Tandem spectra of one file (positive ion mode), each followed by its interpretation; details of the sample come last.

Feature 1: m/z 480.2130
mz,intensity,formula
108.080,26,C7H10N+
152.070,87,C8H10NO2+
194.081,30,C10H12NO3+
225.102,69,C14H13N2O+
227.118,29,C14H15N2O+
239.118,34,C15H15N2O+
267.113,100,C16H15N2O2+
285.123,31,C16H17N2O3+
301.133,16,C20H17N2O+
302.141,25,C20H18N2O+•
315.149,32,C21H19N2O+
329.165,22,C22H21N2O+
357.159,29,C23H21N2O2+
375.170,19,C23H23N2O3+
Call: Ion C26H30N3O6+, likely [M+H]+ of C26H29N3O6; structure open. Class: Tetrapyrroles and derivatives. This scan alone may not settle the call. (p = 0.88). CE 50.
Chance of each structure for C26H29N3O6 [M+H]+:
- C=CC1=C(C)C(=Cc2[nH]c(Cc3[nH]c(C=O)c(C)c3CCC(=O)O)c(CCC(=O)O)c2C)NC1=O (0.10)
- C=CC1=C(C)C(=O)NC1=Cc1[nH]c(Cc2[nH]c(C=O)c(C)c2CCC(=O)O)c(CCC(=O)O)c1C (0.08)
- other (0.82)

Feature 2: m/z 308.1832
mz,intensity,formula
135.003,1,
225.912,2,
226.919,1,
243.922,4,
244.930,2,
249.110,100,C12H18NaO4+ (loss of C3H9N)
250.113,7,
308.183,80,C15H27NNaO4+ precursor
Call: A weak lead: CAR 8:1, C15H27NO4, [M+Na]+. (p = 0.62). CE 10.

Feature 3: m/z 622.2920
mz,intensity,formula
89.060,9,C4H9O2+
103.039,23,C4H7O3+
133.086,25,C6H13O3+
147.065,7,C6H11O4+
177.112,16,C8H17O4+
191.092,10,C8H15O5+
221.139,5,C10H21O5+
235.118,11,C10H19O6+
279.144,4,
383.228,6,C17H35O9+
411.223,6,C18H35O10+
429.233,100,C18H37O11+
430.237,10,
622.292,11,C24H48NO17+ precursor
Call: Ion C24H48NO17+, likely [M+NH4]+ of C24H44O17; structure open. Class: Organooxygen compounds. (p = 0.80). CE 20.
Chance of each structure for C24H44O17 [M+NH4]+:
- O=C(COCCOCCOCCOCCOCCOCCOCCOCCO)OC1OC(C(=O)O)C(O)C(O)C1O (in silico) (0.17)
- other (0.83)

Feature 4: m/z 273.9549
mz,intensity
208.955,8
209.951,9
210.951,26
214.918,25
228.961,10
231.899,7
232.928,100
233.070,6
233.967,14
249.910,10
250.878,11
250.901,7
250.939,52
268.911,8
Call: Reads as inorganic or metal-containing ion. (p = 0.65). CE 10.

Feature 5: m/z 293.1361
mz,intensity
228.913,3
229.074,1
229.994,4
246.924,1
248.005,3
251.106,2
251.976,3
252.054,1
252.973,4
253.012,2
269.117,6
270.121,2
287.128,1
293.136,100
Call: Composition C14H22NaO5+; not identified further. This scan alone may not settle the call. CE 10.

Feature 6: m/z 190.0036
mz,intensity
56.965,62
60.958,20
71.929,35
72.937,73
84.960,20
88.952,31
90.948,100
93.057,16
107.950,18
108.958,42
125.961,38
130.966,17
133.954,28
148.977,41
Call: Reads as inorganic or metal-containing ion. (p = 0.80). CE 50.

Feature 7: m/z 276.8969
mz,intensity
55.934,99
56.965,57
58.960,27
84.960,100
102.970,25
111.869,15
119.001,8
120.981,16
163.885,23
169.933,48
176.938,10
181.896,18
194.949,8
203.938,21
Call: Reads as inorganic or metal-containing ion. (p = 0.80). CE 50.

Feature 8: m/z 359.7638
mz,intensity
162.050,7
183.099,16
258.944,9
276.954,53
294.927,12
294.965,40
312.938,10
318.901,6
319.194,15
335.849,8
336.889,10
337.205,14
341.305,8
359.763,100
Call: Reads as inorganic or metal-containing ion. (p = 0.65). CE 20.

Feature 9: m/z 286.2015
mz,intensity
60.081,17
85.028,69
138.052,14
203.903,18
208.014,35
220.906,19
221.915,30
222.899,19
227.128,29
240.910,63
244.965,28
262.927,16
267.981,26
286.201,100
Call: Best ion formula, uncertain: C15H28NO4+. Much of the strong signal is not assigned to this ion. CE 20.

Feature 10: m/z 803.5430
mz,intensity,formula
413.266,100,C24H38NaO4+
414.269,11,
Call: Best ion formula, uncertain: C48H76NaO8+. (p = 0.66). CE 10.

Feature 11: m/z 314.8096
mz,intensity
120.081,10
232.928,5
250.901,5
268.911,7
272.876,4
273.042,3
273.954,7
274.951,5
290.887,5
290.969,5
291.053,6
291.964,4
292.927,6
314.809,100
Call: Reads as inorganic or metal-containing ion. (p = 0.65). CE 10.

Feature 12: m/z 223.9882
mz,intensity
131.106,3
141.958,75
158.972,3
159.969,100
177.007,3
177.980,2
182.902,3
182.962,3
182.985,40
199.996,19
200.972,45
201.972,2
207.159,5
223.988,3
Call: Reads as inorganic or metal-containing ion. (p = 0.80). CE 10.

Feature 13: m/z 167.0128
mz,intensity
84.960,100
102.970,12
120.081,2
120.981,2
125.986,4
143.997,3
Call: Reads as inorganic or metal-containing ion. (p = 0.80). CE 20.

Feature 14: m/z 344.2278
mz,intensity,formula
56.965,23,
70.065,23,
72.081,6,
84.081,7,
84.960,13,
89.060,100,C4H9O2+
120.081,33,
133.086,6,C6H13O3+
176.938,12,
178.054,6,
194.949,6,
196.064,6,
202.954,7,
220.964,6,
Call: Best ion formula, uncertain: C14H34NO8+. (p = 0.90). CE 50.

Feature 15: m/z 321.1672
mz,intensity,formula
56.965,29,
70.065,100,C4H8N+
81.070,5,C6H9+
84.960,26,
93.070,5,C7H9+
102.970,8,
112.087,7,
120.081,22,C8H10N+
120.981,5,
176.939,6,
195.113,5,C10H15N2O2+
221.915,7,
226.893,7,
291.157,11,
Call: Best ion formula, uncertain: C13H25N2O7+. The call may need more than this one scan. (p = 0.56). CE 50.

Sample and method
Organism listed for the study: Homo sapiens
Title: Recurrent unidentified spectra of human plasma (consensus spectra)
